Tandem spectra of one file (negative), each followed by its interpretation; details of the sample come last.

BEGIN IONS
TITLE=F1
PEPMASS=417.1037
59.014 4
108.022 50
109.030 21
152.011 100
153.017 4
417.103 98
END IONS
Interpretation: [M-H]- of C17H22O12; a weak lead is O=C(O)c1cc(OC2OCC(O)C(O)C2OC2OCC(O)(CO)C2O)ccc1O or something close to it. Class: Organooxygen compounds. CE 27.5.
Peak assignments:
417.103 C17H21O12- (precursor)
152.011 C7H4O4-•
109.030 C6H5O2-
108.022 C6H4O2-•
59.014 C2H3O2-
Chance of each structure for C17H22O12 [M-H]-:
O=C(O)c1cc(OC2OCC(O)C(O)C2OC2OCC(O)(CO)C2O)ccc1O, p=0.30
something else, p=0.70

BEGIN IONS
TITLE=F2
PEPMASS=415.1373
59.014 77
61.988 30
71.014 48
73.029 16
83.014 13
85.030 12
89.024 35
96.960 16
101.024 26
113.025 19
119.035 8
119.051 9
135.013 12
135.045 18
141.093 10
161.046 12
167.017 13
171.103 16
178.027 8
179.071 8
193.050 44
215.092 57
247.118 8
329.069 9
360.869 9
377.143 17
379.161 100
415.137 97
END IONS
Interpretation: Ion formula probably C16H28ClO10-. CE 27.5.
Peak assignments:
415.137 C16H28ClO10- (precursor)
379.161 C16H27O10- loss of HCl
215.092 C10H15O5-
171.103 C9H15O3-
161.046 C6H9O5-
141.093 C8H13O2-
135.045 C8H7O2-
119.051 C8H7O-
119.035 C4H7O4-
113.025 C5H5O3-
101.024 C4H5O3-
89.024 C3H5O3-
85.030 C4H5O2-
83.014 C4H3O2-
73.029 C3H5O2-
71.014 C3H3O2-
59.014 C2H3O2-

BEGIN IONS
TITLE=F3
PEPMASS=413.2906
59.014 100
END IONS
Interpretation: Likely formula C23H42O6 ([M-H]-, ion C23H41O6-). CE 27.5.
Peak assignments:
59.014 C2H3O2-

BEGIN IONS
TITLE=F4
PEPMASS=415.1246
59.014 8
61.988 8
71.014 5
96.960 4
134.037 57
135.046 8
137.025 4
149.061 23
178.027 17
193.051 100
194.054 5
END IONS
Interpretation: [M+CH3COO]- of C16H20O9; a weak lead is COc1cc(C=CC(=O)O)ccc1OC1OC(CO)C(O)C(O)C1O or something close to it. Class: Organooxygen compounds. CE 27.5.
Peak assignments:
193.051 C10H9O4-
178.027 C9H6O4-•
149.061 C9H9O2-
137.025 C7H5O3-
135.046 C8H7O2-
134.037 C8H6O2-•
71.014 C3H3O2-
59.014 C2H3O2-
Chance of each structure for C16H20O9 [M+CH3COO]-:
COc1cc(C=CC(=O)O)ccc1OC1OC(CO)C(O)C(O)C1O, p=0.13
COc1ccc(C=CC(=O)O)cc1OC1OC(CO)C(O)C(O)C1O, p=0.03
something else, p=0.84

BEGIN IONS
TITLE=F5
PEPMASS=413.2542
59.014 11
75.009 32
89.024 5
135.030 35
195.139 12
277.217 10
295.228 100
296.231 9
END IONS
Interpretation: Likely formula C22H38O7 ([M-H]-, ion C22H37O7-). CE 27.5.

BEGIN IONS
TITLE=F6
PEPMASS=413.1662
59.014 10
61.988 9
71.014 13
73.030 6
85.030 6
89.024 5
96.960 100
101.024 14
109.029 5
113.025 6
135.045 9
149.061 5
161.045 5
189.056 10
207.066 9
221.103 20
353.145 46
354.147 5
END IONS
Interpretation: Likely formula C14H26O10 ([M+CH3COO]-, ion C16H29O12-). Much of the strong signal is not assigned to this ion. CE 27.5.

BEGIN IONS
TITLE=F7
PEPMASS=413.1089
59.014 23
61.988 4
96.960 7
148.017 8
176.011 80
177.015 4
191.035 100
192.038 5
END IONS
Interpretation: [M+CH3COO]- of C16H18O9; probably Scopolin, COc1cc2ccc(=O)oc2cc1OC1OC(CO)C(O)C(O)C1O or a near isomer. Class: Coumarins and derivatives. CE 27.5.
Peak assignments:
191.035 C10H7O4-
59.014 C2H3O2-
Chance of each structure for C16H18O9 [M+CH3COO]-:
Scopolin, COc1cc2ccc(=O)oc2cc1OC1OC(CO)C(O)C(O)C1O, p=0.36
Magnolioside, COc1cc2oc(=O)ccc2cc1OC1OC(CO)C(O)C(O)C1O, p=0.07
something else, p=0.57

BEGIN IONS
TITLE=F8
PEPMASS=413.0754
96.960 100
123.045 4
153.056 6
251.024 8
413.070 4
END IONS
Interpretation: Likely formula C14H22O12S ([M-H]-, ion C14H21O12S-). CE 27.5.
Peak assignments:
251.024 C8H11O7S-
153.056 C8H9O3-
123.045 C7H7O2-
96.960 HO4S-
Chance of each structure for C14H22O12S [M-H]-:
O=S(=O)(O)OC1CC(O)C2C=COC(OC3OC(CO)C(O)C(O)C3O)C12 (in silico), p=0.09
O=S(=O)(O)OC1CC(O)C2C(OC3OC(CO)C(O)C(O)C3O)OC=CC12 (in silico), p=0.03
something else, p=0.88

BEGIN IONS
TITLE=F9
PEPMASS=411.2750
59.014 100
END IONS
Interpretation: Ion formula probably C23H39O6-. CE 27.5.
Peak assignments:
59.014 C2H3O2-

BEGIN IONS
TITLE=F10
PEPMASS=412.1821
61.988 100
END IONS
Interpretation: Tentative formulas, best first: C16H30NO11- (100% of fragment height). CE 27.5.

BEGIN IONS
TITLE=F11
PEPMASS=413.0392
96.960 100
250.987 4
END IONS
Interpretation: Tentative formulas, best first: C13H17O13S- (82% of fragment height). If right, neutral C13H18O13S, [M-H]-. Under C13H17O13S-: peaks explained: 250.987 C7H7O8S-, 96.960 HO4S-. CE 27.5.

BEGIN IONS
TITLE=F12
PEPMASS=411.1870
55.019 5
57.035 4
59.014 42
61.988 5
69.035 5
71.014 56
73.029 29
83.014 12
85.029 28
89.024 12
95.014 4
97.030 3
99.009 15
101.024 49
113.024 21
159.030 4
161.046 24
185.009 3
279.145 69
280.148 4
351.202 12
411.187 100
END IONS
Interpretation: Likely formula C17H32O11 ([M-H]-, ion C17H31O11-). Class: Fatty Acyls. CE 27.5.
Peak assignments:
411.187 C17H31O11- (precursor)
185.009 C7H5O6-
161.046 C6H9O5-
159.030 C6H7O5-
113.024 C5H5O3-
101.024 C4H5O3-
99.009 C4H3O3-
97.030 C5H5O2-
95.014 C5H3O2-
89.024 C3H5O3-
85.029 C4H5O2-
83.014 C4H3O2-
73.029 C3H5O2-
71.014 C3H3O2-
69.035 C4H5O-
59.014 C2H3O2-
57.035 C3H5O-
55.019 C3H3O-

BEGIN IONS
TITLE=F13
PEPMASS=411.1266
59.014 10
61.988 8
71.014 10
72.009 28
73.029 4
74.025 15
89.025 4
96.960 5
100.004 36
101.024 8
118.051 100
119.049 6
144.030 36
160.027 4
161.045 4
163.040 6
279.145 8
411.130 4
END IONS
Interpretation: [M-H]- of C15H20N6O8, probably N6-Threonylcarbamoyladenosine, CC(O)C(NC(=O)Nc1ncnc2c1ncn2C1OC(CO)C(O)C1O)C(=O)O. CE 27.5.
Peak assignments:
411.130 C15H19N6O8- (precursor)
163.040 C9H7O3-
161.045 C6H9O5-
144.030 C5H6NO4-
118.051 C4H8NO3-
101.024 C4H5O3-
100.004 C3H2NO3-
89.025 C3H5O3-
74.025 C2H4NO2- glycinate
73.029 C3H5O2-
72.009 C2H2NO2-
71.014 C3H3O2-
59.014 C2H3O2- acetate or sugar cross-ring ion
Chance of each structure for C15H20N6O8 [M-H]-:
N6-Threonylcarbamoyladenosine, CC(O)C(NC(=O)Nc1ncnc2c1ncn2C1OC(CO)C(O)C1O)C(=O)O, p=0.84
something else, p=0.16

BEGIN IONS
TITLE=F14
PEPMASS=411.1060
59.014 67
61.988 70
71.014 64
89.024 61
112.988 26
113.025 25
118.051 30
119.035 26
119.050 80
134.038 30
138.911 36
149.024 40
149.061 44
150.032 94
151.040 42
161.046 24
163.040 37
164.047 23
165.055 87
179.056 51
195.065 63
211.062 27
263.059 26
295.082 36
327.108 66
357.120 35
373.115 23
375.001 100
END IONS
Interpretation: Low-mass fragments fit 161.046 C6H9O5-, 150.032 C6H4N3O2-, 119.035 C4H7O4-, 118.051 C4H8NO3-, 113.025 C5H5O3-, 89.024 C3H5O3-, 71.014 C3H3O2-, 59.014 C2H3O2-. Often a marker: 161.046 (hexose fragment), 113.025 (hexuronic acid or hexose fragment), 89.024 (lactate); isomers are possible. CE 27.5.

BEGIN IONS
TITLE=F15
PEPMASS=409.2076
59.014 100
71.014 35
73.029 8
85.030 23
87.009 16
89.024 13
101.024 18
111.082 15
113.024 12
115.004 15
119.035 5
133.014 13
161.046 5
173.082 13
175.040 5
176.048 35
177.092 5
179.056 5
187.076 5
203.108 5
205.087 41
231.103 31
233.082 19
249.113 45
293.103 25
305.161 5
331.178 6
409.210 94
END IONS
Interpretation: Ion formula probably C18H33O10-. CE 27.5.
Peak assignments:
409.210 C18H33O10- (precursor)
331.178 C16H27O7- loss of C2H6O3
305.161 C14H25O7-
293.103 C15H17O6-
205.087 C12H13O3-
203.108 C13H15O2-
187.076 C12H11O2-
177.092 C11H13O2-
176.048 C10H8O3-•
175.040 C10H7O3-
173.082 C8H13O4-
161.046 C6H9O5-
133.014 C4H5O5-
119.035 C4H7O4-
115.004 C4H3O4-
113.024 C5H5O3-
111.082 C7H11O-
101.024 C4H5O3-
89.024 C3H5O3-
87.009 C3H3O3-
85.030 C4H5O2-
73.029 C3H5O2-
71.014 C3H3O2-
59.014 C2H3O2-

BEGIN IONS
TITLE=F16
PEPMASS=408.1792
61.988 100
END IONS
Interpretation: Tentative formulas, best first: C17H31NO8P- (64% of fragment height); C22H25F3NO3- (64% of fragment height). CE 27.5.

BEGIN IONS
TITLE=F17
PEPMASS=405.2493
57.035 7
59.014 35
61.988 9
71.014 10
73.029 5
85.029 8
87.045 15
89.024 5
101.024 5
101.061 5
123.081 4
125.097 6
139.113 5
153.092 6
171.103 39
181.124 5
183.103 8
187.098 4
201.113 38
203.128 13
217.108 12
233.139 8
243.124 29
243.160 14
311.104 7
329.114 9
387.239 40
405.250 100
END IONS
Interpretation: Composition C20H37O8-; not identified further. CE 27.5.
Peak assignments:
405.250 C20H37O8- (precursor)
243.160 C13H23O4-
243.124 C12H19O5-
233.139 C11H21O5-
201.113 C10H17O4-
187.098 C9H15O4-
183.103 C10H15O3-
181.124 C11H17O2-
171.103 C9H15O3-
153.092 C9H13O2-
139.113 C9H15O-
125.097 C8H13O-
123.081 C8H11O-
101.061 C5H9O2-
101.024 C4H5O3-
89.024 C3H5O3-
87.045 C4H7O2-
85.029 C4H5O2-
73.029 C3H5O2-
71.014 C3H3O2-
59.014 C2H3O2-
57.035 C3H5O-

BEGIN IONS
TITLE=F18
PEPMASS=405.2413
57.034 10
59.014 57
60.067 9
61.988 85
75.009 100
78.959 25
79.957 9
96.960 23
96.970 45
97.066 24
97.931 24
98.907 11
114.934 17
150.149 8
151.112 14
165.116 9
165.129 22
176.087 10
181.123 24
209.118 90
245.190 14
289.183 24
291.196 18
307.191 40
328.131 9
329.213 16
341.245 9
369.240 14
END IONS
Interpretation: Low-mass fragments fit 165.129 C11H17O-, 97.066 C6H9O-, 75.009 C2H3O3-, 59.014 C2H3O2-, 57.034 C3H5O-. CE 27.5.

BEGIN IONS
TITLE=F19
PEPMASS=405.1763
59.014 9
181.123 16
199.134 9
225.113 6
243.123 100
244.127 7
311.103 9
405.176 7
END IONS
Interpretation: Likely formula C18H30O10 ([M-H]-, ion C18H29O10-). CE 27.5.

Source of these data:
Study organism: Boehmeria nivea
Acquired on: Q Exactive
Project: Reference metabolome of Boehmeria nivea, several tissues, redundant spectra removed
